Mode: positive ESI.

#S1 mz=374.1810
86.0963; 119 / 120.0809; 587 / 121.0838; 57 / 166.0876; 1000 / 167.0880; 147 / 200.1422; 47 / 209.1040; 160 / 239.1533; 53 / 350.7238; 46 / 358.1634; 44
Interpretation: Best ion formula, uncertain: C17H28NO8+. A better scan would help confirm this. It comes off at 39 s.

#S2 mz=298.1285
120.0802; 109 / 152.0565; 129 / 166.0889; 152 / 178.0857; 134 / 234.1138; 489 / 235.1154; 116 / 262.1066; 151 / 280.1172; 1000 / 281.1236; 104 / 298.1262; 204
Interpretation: Composition C14H20NO6+; not identified further. A better scan would help confirm this. It comes off at 38 s.

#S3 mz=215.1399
82.0660; 58 C5H8N+ / 116.0699; 1000 C5H10NO2+ / 117.0729; 38 / 125.9899; 40 / 168.0659; 52 / 169.0703; 53 / 176.0665; 48 / 182.0842; 41 / 207.0603; 35 / 215.1390; 809 C10H19N2O3+ (precursor)
Interpretation: Ion C10H19N2O3+, likely [M+H]+ of C10H18N2O3; structure open. Likely class: Carboxylic acids and derivatives. A better scan would help confirm this. Estimated probability 0.89. It comes off at 31 s.

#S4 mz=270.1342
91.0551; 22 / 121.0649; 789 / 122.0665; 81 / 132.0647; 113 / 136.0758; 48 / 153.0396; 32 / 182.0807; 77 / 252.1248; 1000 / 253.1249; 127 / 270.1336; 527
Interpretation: Composition C13H20NO5+; not identified further. It comes off at 31 s.

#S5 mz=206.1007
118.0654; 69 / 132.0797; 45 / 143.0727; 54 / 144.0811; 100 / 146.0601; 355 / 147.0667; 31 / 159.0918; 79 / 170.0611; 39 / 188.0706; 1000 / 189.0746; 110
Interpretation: Low-mass fragments fit 144.0811 C10H10N+, 118.0654 C8H8N+. It comes off at 71 s.

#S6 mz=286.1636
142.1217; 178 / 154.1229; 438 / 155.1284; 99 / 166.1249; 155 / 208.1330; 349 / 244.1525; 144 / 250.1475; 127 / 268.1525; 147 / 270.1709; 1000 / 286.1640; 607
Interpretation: Mass differences fit H2O to 268.1525, C2H2O to 244.1525. Low-mass fragments fit 154.1229 C9H16NO+. It comes off at 111 s.

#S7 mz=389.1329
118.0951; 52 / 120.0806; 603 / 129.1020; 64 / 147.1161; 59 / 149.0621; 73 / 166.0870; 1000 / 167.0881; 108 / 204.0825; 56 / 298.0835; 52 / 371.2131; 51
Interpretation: Low-mass fragments fit 166.0870 C9H12NO2+, 129.1020 C6H13N2O+, 120.0806 C8H10N+. It comes off at 36 s.

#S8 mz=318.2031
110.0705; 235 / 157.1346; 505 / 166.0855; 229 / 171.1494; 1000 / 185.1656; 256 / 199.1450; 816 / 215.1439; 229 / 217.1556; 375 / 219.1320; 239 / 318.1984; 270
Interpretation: Best ion formula, uncertain: C14H28N3O5+. It comes off at 37 s.

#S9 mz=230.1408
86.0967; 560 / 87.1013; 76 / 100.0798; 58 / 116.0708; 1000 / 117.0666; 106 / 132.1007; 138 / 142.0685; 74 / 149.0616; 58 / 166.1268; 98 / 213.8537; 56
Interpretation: Low-mass fragments fit 116.0708 C5H10NO2+, 86.0967 C5H12N+. It comes off at 103 s.

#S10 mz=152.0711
100.0202; 16 / 101.9628; 14 / 110.0604; 215 C6H8NO+ / 111.0682; 16 / 120.0285; 17 / 122.0169; 15 / 130.9853; 20 / 138.0766; 15 / 149.0217; 15 / 152.0708; 1000 C8H10NO2+ (precursor)
Interpretation: Ion C8H10NO2+, likely [M+H]+ of C8H9NO2; structure open. Estimated probability 0.86. It comes off at 48 s.
Chance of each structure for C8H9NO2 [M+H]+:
- 0.19 Acetaminophen, CC(=O)Nc1ccc(O)cc1
- 0.09 N-[(E)-2-(furan-3-yl)ethenyl]acetamide, CC(=O)NC=Cc1ccoc1
- 0.72 other

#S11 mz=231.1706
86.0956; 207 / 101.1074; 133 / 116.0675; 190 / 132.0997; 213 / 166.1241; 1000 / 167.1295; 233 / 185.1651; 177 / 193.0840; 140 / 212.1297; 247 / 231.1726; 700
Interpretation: Mass differences fit CH2O2 to 185.1651. Low-mass fragments fit 101.1074 C5H13N2+. It comes off at 107 s.

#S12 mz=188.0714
114.0418; 70 / 114.9719; 60 / 118.0648; 137 C8H8N+ / 142.0339; 61 / 144.0825; 206 / 146.0607; 685 C9H8NO+ / 160.0763; 69 C10H10NO+ / 170.0695; 61 / 181.9517; 61 / 188.0708; 1000 C11H10NO2+ (precursor)
Interpretation: Composition C11H10NO2+; not identified further. A better scan would help confirm this. Estimated probability 0.95. It comes off at 68 s.

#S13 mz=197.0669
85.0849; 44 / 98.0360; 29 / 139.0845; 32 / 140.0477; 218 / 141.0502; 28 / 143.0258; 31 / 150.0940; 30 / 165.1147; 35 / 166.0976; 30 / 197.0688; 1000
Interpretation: Ion C7H9N4O3+, likely [M+H]+ of C7H8N4O3; structure open. It comes off at 64 s.

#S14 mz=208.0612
86.0970; 29 / 134.0638; 33 / 144.0450; 120 C9H6NO+ / 160.0959; 30 / 162.0554; 1000 C9H8NO2+ / 163.0567; 78 / 174.0332; 30 / 190.0518; 375 / 190.0807; 90 / 208.0623; 198 C10H10NO4+ (precursor)
Interpretation: Best ion formula, uncertain: C10H10NO4+. A better scan would help confirm this. Estimated probability 0.89. It comes off at 113 s.
Chance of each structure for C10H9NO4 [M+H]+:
- 0.07 5-Hydroxy-6-methoxy-1h-indole-2-carboxylic acid, COc1cc2[nH]c(C(=O)O)cc2cc1O
- 0.03 2-methyl-5,6-dioxo-1,3-dihydroindole-2-carboxylic acid, CC1(C(=O)O)CC2=CC(=O)C(=O)C=C2N1
- 0.90 other

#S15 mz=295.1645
86.0964; 86 C5H12N+ / 119.0506; 168 / 132.1022; 43 C6H14NO2+ / 135.8643; 42 / 136.0769; 1000 C8H10NO+ / 188.0918; 41 C8H14NO4+ / 191.1201; 43 / 193.1656; 53 / 289.0538; 42 / 295.1667; 358 C15H23N2O4+ (precursor)
Interpretation: [M+H]+ of C15H22N2O4; a weak lead is H-Tyr-Leu-OH, CC(C)CC(NC(=O)C(N)Cc1ccc(O)cc1)C(=O)O or something close to it. A better scan would help confirm this. Estimated probability 0.54. It comes off at 117 s.

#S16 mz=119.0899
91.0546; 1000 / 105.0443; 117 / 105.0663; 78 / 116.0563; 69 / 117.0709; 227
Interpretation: Unassigned. It comes off at 93 s.

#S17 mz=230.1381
86.0961; 480 C5H12N+ / 101.0529; 96 / 116.0706; 1000 C5H10NO2+ / 117.0712; 223 / 132.1003; 206 / 138.1298; 158 / 166.1222; 257 C10H16NO+ / 183.1061; 102 / 196.1212; 107 / 230.1416; 359 C11H20NO4+ (precursor)
Interpretation: Best ion formula, uncertain: C11H20NO4+. A better scan would help confirm this. Estimated probability 0.61. It comes off at 105 s.

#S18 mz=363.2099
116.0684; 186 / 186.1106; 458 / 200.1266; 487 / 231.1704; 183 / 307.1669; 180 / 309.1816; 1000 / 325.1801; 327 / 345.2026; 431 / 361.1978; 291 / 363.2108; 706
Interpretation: Not annotated. It comes off at 106 s.

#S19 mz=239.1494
89.0599; 1000 C4H9O2+ / 107.0701; 65 C4H11O3+ / 130.0929; 39 / 133.0874; 562 / 134.0891; 43 / 151.0924; 57 / 166.0869; 51 / 177.1114; 205 / 195.1213; 93 / 239.1489; 691 C10H23O6+ (precursor)
Interpretation: [M+H]+ of C10H22O6; a weak lead is pentaethylene glycol, OCCOCCOCCOCCOCCO or something close to it. A better scan would help confirm this. Estimated probability 0.54. It comes off at 79 s.
Chance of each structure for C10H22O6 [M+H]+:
- 0.39 pentaethylene glycol, OCCOCCOCCOCCOCCO
- 0.61 other

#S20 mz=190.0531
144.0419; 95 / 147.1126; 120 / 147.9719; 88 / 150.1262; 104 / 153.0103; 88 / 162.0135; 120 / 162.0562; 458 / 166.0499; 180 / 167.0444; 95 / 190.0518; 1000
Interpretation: No annotation. It comes off at 96 s.

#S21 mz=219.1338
86.0968; 227 C5H12N+ / 90.0559; 186 C3H8NO2+ / 132.1015; 591 C6H14NO2+ / 173.1272; 482 / 174.1292; 84 / 184.0981; 78 C9H14NO3+ / 201.1218; 182 / 202.1068; 83 / 217.1048; 154 / 219.1341; 1000 C9H19N2O4+ (precursor)
Interpretation: Ion C9H19N2O4+, likely [M+H]+ of C9H18N2O4; structure open. Likely class: Carboxylic acids and derivatives. Estimated probability 0.90. It comes off at 42 s.
Chance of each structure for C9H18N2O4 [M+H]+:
- 0.43 Serylleucine, CC(C)CC(NC(=O)C(N)CO)C(=O)O
- 0.04 CC(C)CC(NC(=O)C(O)CN)C(=O)O
- 0.04 Ser-Ile, CCC(C)C(NC(=O)C(N)CO)C(=O)O
- 0.49 other

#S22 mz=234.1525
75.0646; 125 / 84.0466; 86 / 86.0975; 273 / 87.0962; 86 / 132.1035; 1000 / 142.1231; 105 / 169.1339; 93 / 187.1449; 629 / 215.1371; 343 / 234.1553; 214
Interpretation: Low-mass fragments fit 142.1231 C8H16NO+. It comes off at 48 s.

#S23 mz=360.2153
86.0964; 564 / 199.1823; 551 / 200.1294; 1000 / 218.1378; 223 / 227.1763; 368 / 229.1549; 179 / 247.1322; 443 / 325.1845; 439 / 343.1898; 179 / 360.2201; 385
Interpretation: Mass differences fit NH3 to 343.1898. Low-mass fragments fit 86.0964 C5H12N+. It comes off at 115 s.

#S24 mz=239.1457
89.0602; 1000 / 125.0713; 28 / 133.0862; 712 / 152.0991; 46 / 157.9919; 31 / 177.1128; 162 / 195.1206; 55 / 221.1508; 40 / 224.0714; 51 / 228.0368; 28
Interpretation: Unknown. It comes off at 89 s.

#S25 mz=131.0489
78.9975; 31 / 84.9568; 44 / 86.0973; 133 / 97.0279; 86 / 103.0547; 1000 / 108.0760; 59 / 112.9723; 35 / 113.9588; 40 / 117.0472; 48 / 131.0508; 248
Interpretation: Mass differences fit CO to 103.0547. Low-mass fragments fit 103.0547 C8H7+. It comes off at 38 s.

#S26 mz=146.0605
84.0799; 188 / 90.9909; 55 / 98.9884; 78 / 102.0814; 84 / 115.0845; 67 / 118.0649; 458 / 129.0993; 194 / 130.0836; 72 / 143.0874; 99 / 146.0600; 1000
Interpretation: Best ion formula, uncertain: C9H8NO+. A better scan would help confirm this. It comes off at 73 s.

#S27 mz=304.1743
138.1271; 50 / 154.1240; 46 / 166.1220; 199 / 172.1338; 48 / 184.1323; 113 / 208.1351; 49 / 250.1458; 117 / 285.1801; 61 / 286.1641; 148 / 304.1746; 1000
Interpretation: Mass differences fit H2O to 286.1641. Low-mass fragments fit 172.1338 C9H18NO2+. It comes off at 99 s.

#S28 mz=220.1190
86.0968; 71 C5H12N+ / 90.0555; 198 C3H8NO2+ / 116.0343; 87 C4H6NO3+ / 124.0776; 61 / 132.1018; 422 C6H14NO2+ / 173.1285; 278 / 184.0981; 86 C9H14NO3+ / 201.1247; 96 / 202.1082; 187 C9H16NO4+ / 220.1184; 1000 C9H18NO5+ (precursor)
Interpretation: Ion C9H18NO5+, likely [M+H]+ of C9H17NO5; structure open. A better scan would help confirm this. Estimated probability 0.80. It comes off at 46 s.
Chance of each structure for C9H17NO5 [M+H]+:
- 0.30 pantothenic acid, CC(C)(CO)C(O)C(=O)NCCC(=O)O
- 0.70 other

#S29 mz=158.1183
83.0687; 11 / 84.0820; 23 / 86.0587; 58 / 87.0688; 51 / 88.0749; 39 C4H10NO+ / 98.0969; 83 C6H12N+ / 112.0754; 42 C6H10NO+ / 114.9729; 24 / 140.1072; 151 C8H14NO+ / 158.1175; 1000 C8H16NO2+ (precursor)
Interpretation: Best ion formula, uncertain: C8H16NO2+. A better scan would help confirm this. Estimated probability 0.76. It comes off at 61 s.

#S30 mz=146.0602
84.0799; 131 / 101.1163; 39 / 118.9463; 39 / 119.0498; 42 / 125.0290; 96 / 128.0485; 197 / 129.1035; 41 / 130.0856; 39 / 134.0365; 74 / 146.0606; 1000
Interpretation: Best ion formula, uncertain: C9H8NO+. It comes off at 49 s.

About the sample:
Organism: Homo sapiens
MS platform: maXis impact HD
Extract: 90% ethanol-water
Material: stool (fecal swab)
Method: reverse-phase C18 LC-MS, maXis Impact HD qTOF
Study: American Gut Phase 1 - Metabolomics
Tags: human, stool, fecal, metabolome
